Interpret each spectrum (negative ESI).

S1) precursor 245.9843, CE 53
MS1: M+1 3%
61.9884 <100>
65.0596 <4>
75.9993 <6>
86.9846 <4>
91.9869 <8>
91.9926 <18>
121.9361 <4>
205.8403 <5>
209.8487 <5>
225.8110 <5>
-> Formula candidates: C4H9NO7PS- 0.37. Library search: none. tR 54 s.

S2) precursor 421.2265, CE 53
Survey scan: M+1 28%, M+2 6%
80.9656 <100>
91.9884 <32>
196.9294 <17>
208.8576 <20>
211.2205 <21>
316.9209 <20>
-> Tentatively Docusate, CCCCC(CC)COC(=O)CC(C(=O)OCC(CC)CCCC)S(=O)(=O)O (C20H38O7S, [M-H]-). Some main peaks are unassigned, so the spectrum may be mixed. tR 47 s.

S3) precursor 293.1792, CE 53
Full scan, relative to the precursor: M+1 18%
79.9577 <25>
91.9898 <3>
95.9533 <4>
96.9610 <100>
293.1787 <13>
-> [M-H]- of C14H30O4S; a weak lead is Myristyl sulfate, CCCCCCCCCCCCCCOS(=O)(=O)O or something close to it. Likely class: Organic sulfuric acids and derivatives. This scan alone may not settle the call. Confidence 0.62. tR 48 s.
Possible structures for C14H30O4S [M-H]- (probability): Myristyl sulfate, CCCCCCCCCCCCCCOS(=O)(=O)O 42%; sodium-tetradecyl-sulfate, CCCCC(CC)CCC(CC(C)C)OS(=O)(=O)O 13%; 7-methyltridecyl hydrogen sulfate, CCCCCCC(C)CCCCCCOS(=O)(=O)O 6%; 5-methyltridecyl hydrogen sulfate, CCCCCCCCC(C)CCCCOS(=O)(=O)O 4%; 6-methyltridecyl hydrogen sulfate, CCCCCCCC(C)CCCCCOS(=O)(=O)O 4%; none of these 31%
Peaks: 96.9610 = HO4S-; 293.1787 = precursor

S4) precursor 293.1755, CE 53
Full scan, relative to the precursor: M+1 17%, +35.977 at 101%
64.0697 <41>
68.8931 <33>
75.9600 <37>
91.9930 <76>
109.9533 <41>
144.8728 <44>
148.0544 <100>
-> Ion formula probably C17H25O4-. Some main peaks are unassigned, so the spectrum may be mixed. tR 58 s.

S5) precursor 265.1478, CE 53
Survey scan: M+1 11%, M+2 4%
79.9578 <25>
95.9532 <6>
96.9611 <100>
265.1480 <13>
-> Reads as inorganic or metal-containing ion. This scan alone may not settle the call. Confidence 0.78. tR 51 s.

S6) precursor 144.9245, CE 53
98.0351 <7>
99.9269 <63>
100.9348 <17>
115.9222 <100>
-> Reads as inorganic or metal-containing ion. Confidence 0.80. tR 58 s.

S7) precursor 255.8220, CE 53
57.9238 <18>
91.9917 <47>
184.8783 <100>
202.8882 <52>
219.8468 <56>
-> Reads as inorganic or metal-containing ion. Confidence 0.65. tR 45 s.

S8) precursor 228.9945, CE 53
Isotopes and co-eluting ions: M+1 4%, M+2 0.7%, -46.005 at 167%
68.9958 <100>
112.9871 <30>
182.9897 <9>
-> Ion formula probably C4H3F6O4-. Confidence 0.84. tR 51 s.
Peaks: 68.9958 = CF3-; 182.9897 = C3HF6O2-

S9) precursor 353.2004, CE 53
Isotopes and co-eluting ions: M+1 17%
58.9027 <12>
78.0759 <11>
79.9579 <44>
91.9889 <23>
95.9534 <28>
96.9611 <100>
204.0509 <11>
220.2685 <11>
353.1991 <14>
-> [M+CH3COO]- of C14H30O4S; a weak lead is Myristyl sulfate, CCCCCCCCCCCCCCOS(=O)(=O)O or something close to it. Likely class: Organic sulfuric acids and derivatives. This ion alone may not settle the call. Confidence 0.62. tR 51 s.
Peaks: 96.9611 = HO4S-; 353.1991 = precursor

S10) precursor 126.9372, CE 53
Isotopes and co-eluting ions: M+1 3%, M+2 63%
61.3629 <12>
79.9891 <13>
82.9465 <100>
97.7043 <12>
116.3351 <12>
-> Reads as inorganic or metal-containing ion. This scan alone may not settle the call. Confidence 0.78. tR 60 s.

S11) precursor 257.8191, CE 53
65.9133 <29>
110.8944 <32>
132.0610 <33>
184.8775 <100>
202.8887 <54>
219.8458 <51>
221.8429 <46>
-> Reads as inorganic or metal-containing ion. Confidence 0.80. tR 45 s.

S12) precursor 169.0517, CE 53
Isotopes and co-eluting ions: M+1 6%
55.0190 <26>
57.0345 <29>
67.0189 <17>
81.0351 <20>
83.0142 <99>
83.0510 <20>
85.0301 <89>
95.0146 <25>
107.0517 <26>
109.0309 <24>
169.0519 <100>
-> Precursor loses C2H4O2 to 109.0309, C3H2O3 to 83.0510. No confident formula. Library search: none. tR 61 s.

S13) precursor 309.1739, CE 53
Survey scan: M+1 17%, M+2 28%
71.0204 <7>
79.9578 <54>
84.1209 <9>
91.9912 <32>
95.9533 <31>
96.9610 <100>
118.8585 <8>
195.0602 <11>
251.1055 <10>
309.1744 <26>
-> [M-H]- of C14H30O5S; a weak lead is C12-ae1s (tentative), CCCCCCCCCCCCOCCOS(=O)(=O)O or something close to it. Likely class: Organic sulfuric acids and derivatives. Confidence 0.63. tR 51 s.
Possible structures for C14H30O5S [M-H]- (probability): C12-ae1s (tentative), CCCCCCCCCCCCOCCOS(=O)(=O)O 63%; none of these 37%
Peaks: 96.9610 = HO4S-; 309.1744 = precursor

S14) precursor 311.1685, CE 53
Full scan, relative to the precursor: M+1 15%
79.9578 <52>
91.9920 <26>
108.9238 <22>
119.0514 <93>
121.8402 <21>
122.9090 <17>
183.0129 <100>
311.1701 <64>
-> Likely formula C17H28O3S ([M-H]-, ion C17H27O3S-). Likely class: Benzene and substituted derivatives. This scan alone may not settle the call. Confidence 0.93. tR 47 s.
Possible structures for C17H28O3S [M-H]- (probability): C11-LAS, CCCCCCC(CCCC)c1ccc(S(=O)(=O)O)cc1 10%; 4-undecan-3-ylbenzenesulfonic acid, CCCCCCCCC(CC)c1ccc(S(=O)(=O)O)cc1 6%; 4-undecan-6-ylbenzenesulfonic acid, CCCCCC(CCCCC)c1ccc(S(=O)(=O)O)cc1 5%; 4-undecan-4-ylbenzenesulfonic acid, CCCCCCCC(CCC)c1ccc(S(=O)(=O)O)cc1 (in silico) 4%; none of these 75%
Peaks: 119.0514 = C8H7O-; 183.0129 = C8H7O3S-; 311.1701 = precursor

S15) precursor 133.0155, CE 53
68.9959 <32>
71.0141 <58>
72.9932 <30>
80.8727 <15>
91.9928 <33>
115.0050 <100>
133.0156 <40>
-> Precursor loses H2O to 115.0050. No confident formula. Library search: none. The spectrum may be mixed. tR 61 s.

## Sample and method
MS platform: Thermo Q Exactive Orbitrap
Study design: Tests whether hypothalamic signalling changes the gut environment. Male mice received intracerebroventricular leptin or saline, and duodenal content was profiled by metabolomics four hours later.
Run type: blank
Study: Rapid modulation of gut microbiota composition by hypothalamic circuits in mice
